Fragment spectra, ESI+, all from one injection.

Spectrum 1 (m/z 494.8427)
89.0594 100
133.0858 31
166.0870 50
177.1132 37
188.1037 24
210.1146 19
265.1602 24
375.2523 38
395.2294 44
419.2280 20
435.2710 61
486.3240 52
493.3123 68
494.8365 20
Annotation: Low-mass fragments fit 133.0858 C6H13O3+, 89.0594 C4H9O2+. Formula: undetermined. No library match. Elutes at 410 s.

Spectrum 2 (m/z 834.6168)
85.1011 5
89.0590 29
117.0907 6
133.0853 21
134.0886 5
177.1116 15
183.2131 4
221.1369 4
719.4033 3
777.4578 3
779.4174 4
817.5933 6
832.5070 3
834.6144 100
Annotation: Ion formula probably C41H88NO15+. Elutes at 413 s.
Chance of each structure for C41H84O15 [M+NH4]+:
  0.32 CCCCCCCCCCCCCOCCOCCOCCOCCOCCOCCOCCOCCOCCOCCOCCOCCOCCOCCO
  0.05 CC(C)CCCCCCCCCCOCCOCCOCCOCCOCCOCCOCCOCCOCCOCCOCCOCCOCCOCCO
  0.63 not listed
Peak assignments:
  85.1011 C6H13+
  89.0590 C4H9O2+
  117.0907 C6H13O2+
  133.0853 C6H13O3+
  177.1116 C8H17O4+
  221.1369 C10H21O5+
  834.6144 precursor

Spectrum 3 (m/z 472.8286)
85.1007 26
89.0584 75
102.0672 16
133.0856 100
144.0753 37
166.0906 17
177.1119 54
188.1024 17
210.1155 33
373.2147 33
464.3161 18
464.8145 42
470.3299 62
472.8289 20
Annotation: Low-mass fragments fit 133.0856 C6H13O3+, 85.1007 C6H13+. Formula: undetermined. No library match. Elutes at 410 s.

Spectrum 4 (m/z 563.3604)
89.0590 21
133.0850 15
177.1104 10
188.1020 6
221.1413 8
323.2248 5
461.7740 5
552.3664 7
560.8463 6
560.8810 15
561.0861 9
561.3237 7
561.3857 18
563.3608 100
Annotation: Low-mass fragments fit 133.0850 C6H13O3+, 89.0590 C4H9O2+. Formula: undetermined. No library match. Elutes at 408 s.

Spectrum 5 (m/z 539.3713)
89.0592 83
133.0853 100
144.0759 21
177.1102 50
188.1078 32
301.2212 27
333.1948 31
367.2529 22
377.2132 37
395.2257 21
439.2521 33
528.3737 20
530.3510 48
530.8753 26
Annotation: Low-mass fragments fit 144.0759 C5H10N3O2+, 133.0853 C6H13O3+, 89.0592 C4H9O2+. Formula: undetermined. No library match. Elutes at 409 s.

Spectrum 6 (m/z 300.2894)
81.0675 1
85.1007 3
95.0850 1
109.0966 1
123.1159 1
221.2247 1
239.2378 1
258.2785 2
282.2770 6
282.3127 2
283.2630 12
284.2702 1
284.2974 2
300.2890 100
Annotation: Likely Palmitoylethanolamide, CCCCCCCCCCCCCCCC(=O)NCCO or a close isomer (C18H37NO2, [M+H]+). Class: Organonitrogen compounds. Elutes at 411 s.
Chance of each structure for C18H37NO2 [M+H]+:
  0.73 Palmitoylethanolamide, CCCCCCCCCCCCCCCC(=O)NCCO
  0.04 2-aminoethyl hexadecanoate, CCCCCCCCCCCCCCCC(=O)OCCN
  0.23 not listed
Peak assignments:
  85.1007 C6H13+
  95.0850 C7H11+
  123.1159 C9H15+
  221.2247 C16H29+
  258.2785 C16H36NO+
  282.2770 C18H36NO+
  283.2630 C18H35O2+
  300.2890 precursor

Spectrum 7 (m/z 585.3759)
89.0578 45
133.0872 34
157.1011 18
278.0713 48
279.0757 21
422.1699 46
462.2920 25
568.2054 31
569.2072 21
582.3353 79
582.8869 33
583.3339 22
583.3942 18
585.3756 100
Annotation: Ion formula probably C33H54NaO7+. Elutes at 407 s.

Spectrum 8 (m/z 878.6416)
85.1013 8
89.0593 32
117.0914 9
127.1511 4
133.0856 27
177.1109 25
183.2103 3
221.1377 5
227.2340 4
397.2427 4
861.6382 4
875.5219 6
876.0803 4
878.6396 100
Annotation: Ion C43H92NO16+, likely [M+NH4]+ of C43H88O16; structure open. Elutes at 412 s.
Chance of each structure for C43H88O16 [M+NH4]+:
  0.45 CCCCCCCCCCCCCOCCOCCOCCOCCOCCOCCOCCOCCOCCOCCOCCOCCOCCOCCOCCO
  0.04 CC(C)CCCCCCCCCCOCCOCCOCCOCCOCCOCCOCCOCCOCCOCCOCCOCCOCCOCCOCCO
  0.51 not listed
Peak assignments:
  85.1013 C6H13+
  89.0593 C4H9O2+
  117.0914 C6H13O2+
  133.0856 C6H13O3+
  177.1109 C8H17O4+
  183.2103 C13H27+
  221.1377 C10H21O5+
  397.2427 C18H37O9+
  878.6396 precursor

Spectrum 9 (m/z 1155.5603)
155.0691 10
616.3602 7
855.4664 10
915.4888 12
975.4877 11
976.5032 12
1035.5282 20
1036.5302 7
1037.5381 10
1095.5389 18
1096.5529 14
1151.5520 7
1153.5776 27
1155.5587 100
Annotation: Formula: undetermined. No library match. Elutes at 406 s.

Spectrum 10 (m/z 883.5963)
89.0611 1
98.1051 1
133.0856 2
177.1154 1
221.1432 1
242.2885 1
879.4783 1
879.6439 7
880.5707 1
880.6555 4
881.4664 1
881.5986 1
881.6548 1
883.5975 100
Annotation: Ion formula probably C43H88NaO16+. Another ion of the same compound would help confirm this. Elutes at 411 s.

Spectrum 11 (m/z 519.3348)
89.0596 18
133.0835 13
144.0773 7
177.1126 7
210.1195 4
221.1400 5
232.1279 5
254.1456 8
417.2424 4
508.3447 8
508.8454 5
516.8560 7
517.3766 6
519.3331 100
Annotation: Low-mass fragments fit 89.0596 C4H9O2+. Formula: undetermined. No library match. Elutes at 409 s.

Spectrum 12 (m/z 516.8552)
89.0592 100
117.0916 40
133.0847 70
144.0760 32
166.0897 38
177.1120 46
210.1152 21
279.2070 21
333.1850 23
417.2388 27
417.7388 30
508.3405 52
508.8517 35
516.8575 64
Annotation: Low-mass fragments fit 144.0760 C5H10N3O2+, 89.0592 C4H9O2+. Formula: undetermined. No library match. Elutes at 409 s.

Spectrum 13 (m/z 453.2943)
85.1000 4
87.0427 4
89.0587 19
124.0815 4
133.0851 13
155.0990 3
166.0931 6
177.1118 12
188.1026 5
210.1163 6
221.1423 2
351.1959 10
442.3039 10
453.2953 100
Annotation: Low-mass fragments fit 133.0851 C6H13O3+. Formula: undetermined. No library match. Elutes at 412 s.

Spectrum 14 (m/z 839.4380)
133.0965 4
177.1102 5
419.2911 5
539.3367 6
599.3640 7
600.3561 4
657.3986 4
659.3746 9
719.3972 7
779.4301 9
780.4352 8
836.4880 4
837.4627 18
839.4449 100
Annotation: Low-mass fragments fit 133.0965 C5H13N2O2+. Formula: undetermined. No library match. Elutes at 407 s.

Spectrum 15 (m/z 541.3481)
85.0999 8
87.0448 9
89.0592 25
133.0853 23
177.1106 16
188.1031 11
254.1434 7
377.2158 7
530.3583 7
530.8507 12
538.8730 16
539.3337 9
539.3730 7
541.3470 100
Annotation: Low-mass fragments fit 133.0853 C6H13O3+, 89.0592 C4H9O2+. Formula: undetermined. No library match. Elutes at 408 s.

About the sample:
Sample origin: Homo sapiens
Instrument: maXis impact HD
Sample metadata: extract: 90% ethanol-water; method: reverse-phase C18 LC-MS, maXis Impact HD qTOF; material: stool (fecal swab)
Data set: American Gut Phase 1 - Metabolomics
Keywords: human, stool, fecal, metabolome
